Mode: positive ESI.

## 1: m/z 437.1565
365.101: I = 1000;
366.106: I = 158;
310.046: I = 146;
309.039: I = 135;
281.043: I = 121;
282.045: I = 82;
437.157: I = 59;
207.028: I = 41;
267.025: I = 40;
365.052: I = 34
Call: Tentative composition C25H25O7+. Retention 2.7 min.
Annotated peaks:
  437.157: C25H25O7+ (precursor)
  365.101: C21H17O6+ loss of C4H8O
  309.039: C17H9O6+ loss of C8H16O
  281.043: C16H9O5+ loss of C9H16O2
  207.028: C10H7O5+

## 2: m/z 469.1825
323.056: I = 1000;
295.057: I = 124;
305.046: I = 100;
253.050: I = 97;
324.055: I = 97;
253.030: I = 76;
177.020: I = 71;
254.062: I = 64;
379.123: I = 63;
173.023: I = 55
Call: Tentatively epiyangambin, COc1cc(C2OCC3C(c4cc(OC)c(OC)c(OC)c4)OCC23)cc(OC)c1OC or a related isomer (C24H30O8, [M+Na]+). This ion alone may not settle the call. Retention 3.4 min.
Annotated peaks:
  323.056: C16H12NaO6+ loss of C8H18O2
  295.057: C15H12NaO5+ loss of C9H18O3
  177.020: C9H5O4+

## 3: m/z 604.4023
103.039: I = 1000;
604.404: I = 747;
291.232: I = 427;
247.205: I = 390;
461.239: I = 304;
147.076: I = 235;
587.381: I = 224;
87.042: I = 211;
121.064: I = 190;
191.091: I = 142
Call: Tentative composition C31H58NO10+. A better scan would help confirm this. Retention 4.1 min.
Annotated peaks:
  604.404: C31H58NO10+ (precursor)
  587.381: C31H55O10+ loss of NH3
  461.239: C22H37O10+ loss of C9H21N
  291.232: C19H31O2+
  247.205: C17H27O+
  191.091: C8H15O5+
  121.064: C8H9O+
  103.039: C4H7O3+
  87.042: C4H7O2+
Chance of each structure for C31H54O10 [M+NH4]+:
  0.10 CCCCCCCCCc1ccc(OCCOCCOCCOCCOCCOCCOCCOCC(=O)O)cc1
  0.90 other

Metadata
MS platform: Maxis II HD Bruker q-TOF
Study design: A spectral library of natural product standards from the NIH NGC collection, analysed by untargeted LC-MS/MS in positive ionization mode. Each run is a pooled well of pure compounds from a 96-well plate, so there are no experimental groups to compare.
Run type: standard
Material: (7E,9E)-11-oxododeca-7,9-dienoic acid
Data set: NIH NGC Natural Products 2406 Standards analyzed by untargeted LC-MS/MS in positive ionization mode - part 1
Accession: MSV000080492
